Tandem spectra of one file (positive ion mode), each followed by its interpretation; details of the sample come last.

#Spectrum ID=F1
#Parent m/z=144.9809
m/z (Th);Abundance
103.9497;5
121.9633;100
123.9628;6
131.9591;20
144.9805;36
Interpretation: Likely iron adduct ion: FeC3H7NO2+. A better scan would help confirm this. (p = 0.93). Elutes at 7.3 min.

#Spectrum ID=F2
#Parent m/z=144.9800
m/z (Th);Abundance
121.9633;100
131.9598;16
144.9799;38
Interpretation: Likely inorganic or metal-containing ion. A better scan would help confirm this. (p = 0.75). Elutes at 7.5 min.

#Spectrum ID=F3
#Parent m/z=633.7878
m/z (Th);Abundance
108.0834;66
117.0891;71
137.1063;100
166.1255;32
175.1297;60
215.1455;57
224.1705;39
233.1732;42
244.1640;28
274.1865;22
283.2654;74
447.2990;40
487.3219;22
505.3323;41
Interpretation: No annotation. Elutes at 7.4 min.

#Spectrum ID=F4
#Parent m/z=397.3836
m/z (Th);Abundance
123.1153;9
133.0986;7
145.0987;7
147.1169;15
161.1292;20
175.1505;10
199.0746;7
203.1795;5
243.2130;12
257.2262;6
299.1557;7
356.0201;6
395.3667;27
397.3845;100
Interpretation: Ion formula probably C29H49+. Elutes at 6.8 min.

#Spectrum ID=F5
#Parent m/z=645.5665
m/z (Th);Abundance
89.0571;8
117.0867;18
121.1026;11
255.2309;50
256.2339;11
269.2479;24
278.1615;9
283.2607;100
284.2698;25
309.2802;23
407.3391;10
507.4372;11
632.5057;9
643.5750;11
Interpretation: Ion formula probably C38H77O7+. (p = 0.57). Elutes at 7.0 min.
Peaks: 255.2309: C16H31O2+ | 269.2479: C17H33O2+ | 283.2607: C18H35O2+ | 309.2802: C20H37O2+ | 407.3391: C22H47O6+

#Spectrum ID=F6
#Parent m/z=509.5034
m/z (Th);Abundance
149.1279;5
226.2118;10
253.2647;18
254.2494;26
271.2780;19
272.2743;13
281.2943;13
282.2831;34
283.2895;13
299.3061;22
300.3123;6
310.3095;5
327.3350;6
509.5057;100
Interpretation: The ion is C32H65N2O2+. A better scan would help confirm this. Elutes at 7.0 min.

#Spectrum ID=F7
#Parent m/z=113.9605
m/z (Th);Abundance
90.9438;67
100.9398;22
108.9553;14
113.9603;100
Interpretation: Likely inorganic or metal-containing ion. (p = 0.80). Elutes at 7.6 min.

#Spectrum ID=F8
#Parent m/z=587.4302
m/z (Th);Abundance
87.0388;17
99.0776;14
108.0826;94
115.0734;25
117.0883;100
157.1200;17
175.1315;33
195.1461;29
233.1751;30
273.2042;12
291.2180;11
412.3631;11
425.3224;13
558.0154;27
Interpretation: No confident match or formula. Elutes at 7.0 min.

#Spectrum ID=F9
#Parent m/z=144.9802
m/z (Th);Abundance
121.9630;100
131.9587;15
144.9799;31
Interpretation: Likely inorganic or metal-containing ion. A better scan would help confirm this. (p = 0.65). Elutes at 7.5 min.

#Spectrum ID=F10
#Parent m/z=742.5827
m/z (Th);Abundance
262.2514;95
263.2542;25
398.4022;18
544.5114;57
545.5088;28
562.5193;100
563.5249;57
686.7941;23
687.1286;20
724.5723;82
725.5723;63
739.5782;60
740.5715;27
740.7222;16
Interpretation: Likely the lipid HexCer 36:2;O3 (C42H79NO9, [M+H]+). (p = 0.75). Elutes at 6.5 min.
Peaks: 262.2514: C18H32N+ | 544.5114: C36H66NO2+ | 562.5193: C36H68NO3+ | 724.5723: C42H78NO8+

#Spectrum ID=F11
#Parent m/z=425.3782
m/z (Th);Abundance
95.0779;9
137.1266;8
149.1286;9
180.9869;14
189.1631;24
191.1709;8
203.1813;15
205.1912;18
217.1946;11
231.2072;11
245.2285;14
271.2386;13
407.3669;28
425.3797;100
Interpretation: The ion is C30H49O+. Elutes at 6.5 min.

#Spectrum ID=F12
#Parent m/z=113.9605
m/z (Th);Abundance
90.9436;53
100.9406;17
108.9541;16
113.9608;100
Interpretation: Likely inorganic or metal-containing ion. (p = 0.80). Elutes at 7.5 min.

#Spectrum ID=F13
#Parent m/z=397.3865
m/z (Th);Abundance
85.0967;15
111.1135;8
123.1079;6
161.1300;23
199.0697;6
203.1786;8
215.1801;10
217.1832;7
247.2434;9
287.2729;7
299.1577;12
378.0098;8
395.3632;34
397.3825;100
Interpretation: Ion formula probably C29H49+. A better scan would help confirm this. Elutes at 6.9 min.

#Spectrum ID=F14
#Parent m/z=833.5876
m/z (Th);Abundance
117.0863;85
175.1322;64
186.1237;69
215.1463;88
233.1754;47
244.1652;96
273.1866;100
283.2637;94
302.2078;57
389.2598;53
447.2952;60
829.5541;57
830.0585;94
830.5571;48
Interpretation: A weak lead: PC 40:7, C48H82NO8P, [M+H]+. The selected precursor is its M+1 isotope peak. (p = 0.57). Elutes at 6.5 min.

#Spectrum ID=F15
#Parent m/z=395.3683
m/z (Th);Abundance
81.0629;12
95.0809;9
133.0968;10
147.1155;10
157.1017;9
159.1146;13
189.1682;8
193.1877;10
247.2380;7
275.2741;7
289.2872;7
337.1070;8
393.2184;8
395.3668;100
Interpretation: The ion is C29H47+. A better scan would help confirm this. Elutes at 6.6 min.

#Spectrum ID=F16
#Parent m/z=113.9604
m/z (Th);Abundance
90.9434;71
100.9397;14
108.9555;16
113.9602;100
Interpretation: Likely inorganic or metal-containing ion. A better scan would help confirm this. (p = 0.77). Elutes at 7.6 min.

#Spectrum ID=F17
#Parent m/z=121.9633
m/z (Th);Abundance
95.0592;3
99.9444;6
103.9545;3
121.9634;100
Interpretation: Likely inorganic or metal-containing ion. A better scan would help confirm this. (p = 0.78). Elutes at 7.5 min.

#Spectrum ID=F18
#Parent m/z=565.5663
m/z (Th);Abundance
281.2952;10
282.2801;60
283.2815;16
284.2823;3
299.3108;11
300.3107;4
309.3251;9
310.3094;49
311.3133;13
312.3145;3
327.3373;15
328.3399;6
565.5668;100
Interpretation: [M+H]+ of C36H72N2O2; probably N-[2-(hexadecanoylamino)ethyl]octadecanamide, CCCCCCCCCCCCCCCCCC(=O)NCCNC(=O)CCCCCCCCCCCCCCC or a near isomer. (p = 0.71). Elutes at 7.4 min.
Peaks: 281.2952: C18H37N2+ | 282.2801: C18H36NO+ | 309.3251: C20H41N2+ | 310.3094: C20H40NO+ | 327.3373: C20H43N2O+ | 565.5668: precursor
Ranked candidates for C36H72N2O2 [M+H]+: N-[2-(hexadecanoylamino)ethyl]octadecanamide, CCCCCCCCCCCCCCCCCC(=O)NCCNC(=O)CCCCCCCCCCCCCCC (0.71) | something else (0.29)

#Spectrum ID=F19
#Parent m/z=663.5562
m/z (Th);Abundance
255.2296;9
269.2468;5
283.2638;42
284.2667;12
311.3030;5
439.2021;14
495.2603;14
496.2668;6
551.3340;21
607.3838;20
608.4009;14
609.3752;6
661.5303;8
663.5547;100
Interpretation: No confident match or formula. Elutes at 7.2 min.

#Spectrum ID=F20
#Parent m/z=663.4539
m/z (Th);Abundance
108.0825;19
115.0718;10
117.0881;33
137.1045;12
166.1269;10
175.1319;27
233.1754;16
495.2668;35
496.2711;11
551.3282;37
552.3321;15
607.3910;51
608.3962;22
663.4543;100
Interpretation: Tentatively Tris(2,4-di-tert-butylphenyl)phosphate, CC(C)(C)c1ccc(OP(=O)(Oc2ccc(C(C)(C)C)cc2C(C)(C)C)Oc2ccc(C(C)(C)C)cc2C(C)(C)C)c(C(C)(C)C)c1 (C42H63O4P, [M+H]+). Likely class: Organic phosphoric acids and derivatives. (p = 0.52). Elutes at 6.4 min.
Peaks: 495.2668: C30H40O4P+ | 551.3282: C34H48O4P+ | 607.3910: C38H56O4P+ | 663.4543: precursor
Ranked candidates for C42H63O4P [M+H]+: Tris(2,4-di-tert-butylphenyl)phosphate, CC(C)(C)c1ccc(OP(=O)(Oc2ccc(C(C)(C)C)cc2C(C)(C)C)Oc2ccc(C(C)(C)C)cc2C(C)(C)C)c(C(C)(C)C)c1 (0.52) | tris(2,6-ditert-butylphenyl) phosphate, CC(C)(C)c1cccc(C(C)(C)C)c1OP(=O)(Oc1c(C(C)(C)C)cccc1C(C)(C)C)Oc1c(C(C)(C)C)cccc1C(C)(C)C (0.05) | something else (0.43)

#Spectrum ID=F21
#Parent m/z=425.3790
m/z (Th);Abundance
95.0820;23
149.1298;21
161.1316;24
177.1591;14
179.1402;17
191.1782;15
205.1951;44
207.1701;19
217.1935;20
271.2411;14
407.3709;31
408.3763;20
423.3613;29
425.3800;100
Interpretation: The ion is C30H49O+. Elutes at 6.7 min.

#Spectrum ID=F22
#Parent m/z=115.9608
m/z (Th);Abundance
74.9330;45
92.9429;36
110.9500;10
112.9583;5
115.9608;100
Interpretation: Likely inorganic or metal-containing ion. (p = 0.80). Elutes at 7.5 min.

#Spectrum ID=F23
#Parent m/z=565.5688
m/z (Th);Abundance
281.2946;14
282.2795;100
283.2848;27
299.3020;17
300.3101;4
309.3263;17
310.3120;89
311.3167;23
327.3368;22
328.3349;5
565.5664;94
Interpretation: [M+H]+ of C36H72N2O2; probably N-[2-(hexadecanoylamino)ethyl]octadecanamide, CCCCCCCCCCCCCCCCCC(=O)NCCNC(=O)CCCCCCCCCCCCCCC or a near isomer. (p = 0.72). Elutes at 7.4 min.
Peaks: 281.2946: C18H37N2+ | 282.2795: C18H36NO+ | 299.3020: C18H39N2O+ | 309.3263: C20H41N2+ | 310.3120: C20H40NO+ | 327.3368: C20H43N2O+ | 565.5664: precursor
Ranked candidates for C36H72N2O2 [M+H]+: N-[2-(hexadecanoylamino)ethyl]octadecanamide, CCCCCCCCCCCCCCCCCC(=O)NCCNC(=O)CCCCCCCCCCCCCCC (0.72) | something else (0.28)

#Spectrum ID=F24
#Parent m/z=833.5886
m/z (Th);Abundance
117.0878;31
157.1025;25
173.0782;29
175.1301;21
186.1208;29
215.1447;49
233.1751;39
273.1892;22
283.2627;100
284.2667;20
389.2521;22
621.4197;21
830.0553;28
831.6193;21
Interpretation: Ion formula probably C48H83NO8P+. The selected precursor is its M+1 isotope peak. Elutes at 6.5 min.

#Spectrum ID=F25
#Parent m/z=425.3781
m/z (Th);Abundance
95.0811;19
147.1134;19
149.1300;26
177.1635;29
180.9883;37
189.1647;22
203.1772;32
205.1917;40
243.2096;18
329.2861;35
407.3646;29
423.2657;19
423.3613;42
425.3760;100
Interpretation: The ion is C30H49O+. Elutes at 6.7 min.

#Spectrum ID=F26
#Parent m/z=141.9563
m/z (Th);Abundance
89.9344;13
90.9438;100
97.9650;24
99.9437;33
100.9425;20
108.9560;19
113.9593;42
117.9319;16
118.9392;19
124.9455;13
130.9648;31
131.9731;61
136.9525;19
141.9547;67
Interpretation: Likely inorganic or metal-containing ion. (p = 0.80). Elutes at 7.6 min.

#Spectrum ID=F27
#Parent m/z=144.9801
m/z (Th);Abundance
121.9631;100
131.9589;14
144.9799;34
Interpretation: Likely inorganic or metal-containing ion. A better scan would help confirm this. (p = 0.72). Elutes at 7.5 min.

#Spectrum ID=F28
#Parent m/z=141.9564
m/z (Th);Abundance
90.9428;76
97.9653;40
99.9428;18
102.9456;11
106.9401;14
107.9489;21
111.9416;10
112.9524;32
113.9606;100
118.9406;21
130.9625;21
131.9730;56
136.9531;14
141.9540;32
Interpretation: Likely inorganic or metal-containing ion. (p = 0.80). Elutes at 7.5 min.

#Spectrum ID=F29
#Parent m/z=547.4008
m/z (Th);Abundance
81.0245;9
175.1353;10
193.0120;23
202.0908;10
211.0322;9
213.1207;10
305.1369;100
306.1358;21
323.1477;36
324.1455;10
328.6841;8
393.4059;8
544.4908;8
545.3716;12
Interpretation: [M+H]+ of C33H54O6; a weak lead is Tris(2-ethylhexyl)trimellitate, CCCCC(CC)COC(=O)c1ccc(C(=O)OCC(CC)CCCC)c(C(=O)OCC(CC)CCCC)c1 or something close to it. Likely class: Benzene and substituted derivatives. (p = 0.54). Elutes at 7.2 min.
Peaks: 193.0120: C9H5O5+ | 305.1369: C17H21O5+ | 323.1477: C17H23O6+
Ranked candidates for C33H54O6 [M+H]+: Tris(2-ethylhexyl)trimellitate, CCCCC(CC)COC(=O)c1ccc(C(=O)OCC(CC)CCCC)c(C(=O)OCC(CC)CCCC)c1 (0.35) | trioctyl benzene-1,2,4-tricarboxylate, CCCCCCCCOC(=O)c1ccc(C(=O)OCCCCCCCC)c(C(=O)OCCCCCCCC)c1 (0.20) | tris(2-methylheptyl) benzene-1,2,4-tricarboxylate, CCCCCC(C)COC(=O)c1ccc(C(=O)OCC(C)CCCCC)c(C(=O)OCC(C)CCCCC)c1 (0.04) | trioctan-2-yl benzene-1,2,4-tricarboxylate, CCCCCCC(C)OC(=O)c1ccc(C(=O)OC(C)CCCCCC)c(C(=O)OC(C)CCCCCC)c1 (0.04) | something else (0.37)

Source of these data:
Sample origin: Homo sapiens
Acquired on: maXis
Material: skin
Clinical group: healthy
Title: DrugMetabolism
